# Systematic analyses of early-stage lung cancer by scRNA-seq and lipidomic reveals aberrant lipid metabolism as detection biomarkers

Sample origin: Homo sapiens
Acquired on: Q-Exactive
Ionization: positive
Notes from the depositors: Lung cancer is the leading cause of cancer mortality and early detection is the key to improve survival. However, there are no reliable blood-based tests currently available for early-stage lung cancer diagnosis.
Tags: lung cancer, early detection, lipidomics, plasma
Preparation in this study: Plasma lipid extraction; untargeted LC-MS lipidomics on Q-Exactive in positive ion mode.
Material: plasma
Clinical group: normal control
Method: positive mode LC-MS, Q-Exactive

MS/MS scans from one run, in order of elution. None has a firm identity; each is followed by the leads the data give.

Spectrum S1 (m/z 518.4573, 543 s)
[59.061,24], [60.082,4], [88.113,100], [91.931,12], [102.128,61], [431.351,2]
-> Fragments with one fitting formula: 102.128 C6H16N+, 88.113 C5H14N+, 59.061 C2H7N2+.

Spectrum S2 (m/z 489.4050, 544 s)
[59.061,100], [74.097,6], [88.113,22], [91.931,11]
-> Ranked ion formulas (unconfirmed): C30H53N2O3+, score 0.79. Top candidate: [M+H]+ of C30H52N2O3. If C30H53N2O3+: main product ions: 88.113 C5H14N+, 74.097 C4H12N+, 59.061 C2H7N2+.

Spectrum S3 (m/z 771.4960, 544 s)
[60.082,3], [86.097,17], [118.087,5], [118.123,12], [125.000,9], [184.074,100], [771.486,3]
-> Fragments with one fitting formula: 118.123 C6H16NO+, 86.097 C5H12N+.

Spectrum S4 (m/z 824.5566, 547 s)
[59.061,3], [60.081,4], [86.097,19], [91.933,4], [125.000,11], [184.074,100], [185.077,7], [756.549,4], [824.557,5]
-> Tentatively the lipid PC 36:2 (C44H84NO8P, [M+K]+). This ion alone may not settle the call. Confidence 0.68.
Fragment ions: 824.557 = C44H84KNO8P+ precursor | 86.097 = C5H12N+

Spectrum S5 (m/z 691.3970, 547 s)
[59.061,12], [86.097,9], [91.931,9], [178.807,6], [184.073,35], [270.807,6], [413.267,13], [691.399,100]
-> Fragments with one fitting formula: 86.097 C5H12N+, 59.061 C2H7N2+.

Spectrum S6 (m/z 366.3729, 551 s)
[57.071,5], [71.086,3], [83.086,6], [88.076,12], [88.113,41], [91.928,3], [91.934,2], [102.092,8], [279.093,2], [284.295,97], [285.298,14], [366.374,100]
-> Likely formula C24H47NO ([M+H]+, ion C24H48NO+). Confidence 0.74.
Possible structures for C24H47NO [M+H]+ (probability): N-cyclohexyloctadecanamide, CCCCCCCCCCCCCCCCCC(=O)NC1CCCCC1 (0.30) | amylamine-C19:1, CCCCCCCCC=CCCCCCCCCC(=O)NCCCCC (0.04) | something else (0.66)
Fragment ions: 366.374 = C24H48NO+ precursor | 284.295 = C18H38NO+ | 102.092 = C5H12NO+ | 88.113 = C5H14N+ | 88.076 = C4H10NO+ | 83.086 = C6H11+ | 57.071 = C4H9+

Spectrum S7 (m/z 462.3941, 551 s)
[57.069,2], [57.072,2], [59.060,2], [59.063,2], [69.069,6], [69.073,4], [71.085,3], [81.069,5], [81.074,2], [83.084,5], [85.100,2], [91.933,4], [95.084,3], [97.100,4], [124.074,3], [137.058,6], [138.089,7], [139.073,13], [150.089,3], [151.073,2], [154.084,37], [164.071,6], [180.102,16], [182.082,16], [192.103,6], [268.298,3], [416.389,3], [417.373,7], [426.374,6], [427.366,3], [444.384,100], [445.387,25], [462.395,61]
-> Mass differences fit H2O to 444.384. Ranked ion formulas (unconfirmed): C27H53NNaO3+, score 0.08.

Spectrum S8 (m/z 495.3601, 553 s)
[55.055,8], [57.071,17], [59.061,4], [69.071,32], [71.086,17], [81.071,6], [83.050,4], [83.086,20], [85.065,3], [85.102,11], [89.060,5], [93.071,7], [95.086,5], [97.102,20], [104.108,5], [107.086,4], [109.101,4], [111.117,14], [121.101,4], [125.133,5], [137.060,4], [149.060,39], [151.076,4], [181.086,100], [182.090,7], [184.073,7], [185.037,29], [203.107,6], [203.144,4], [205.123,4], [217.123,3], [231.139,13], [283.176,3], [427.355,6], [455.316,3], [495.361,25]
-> Ion formula probably C30H52ClO3+. Confidence 0.52.
Fragment ions: 495.361 = C30H52ClO3+ precursor | 231.139 = C15H19O2+ | 203.107 = C13H15O2+ | 185.037 = C9H10ClO2+ | 181.086 = C10H13O3+ | 149.060 = C9H9O2+ | 137.060 = C8H9O2+ | 125.133 = C9H17+ | 111.117 = C8H15+ | 109.101 = C8H13+ | 97.102 = C7H13+ | 95.086 = C7H11+ | 93.071 = C7H9+ | 85.102 = C6H13+ | 83.086 = C6H11+ | 81.071 = C6H9+ | 71.086 = C5H11+ | 69.071 = C5H9+ | 57.071 = C4H9+ | 55.055 = C4H7+
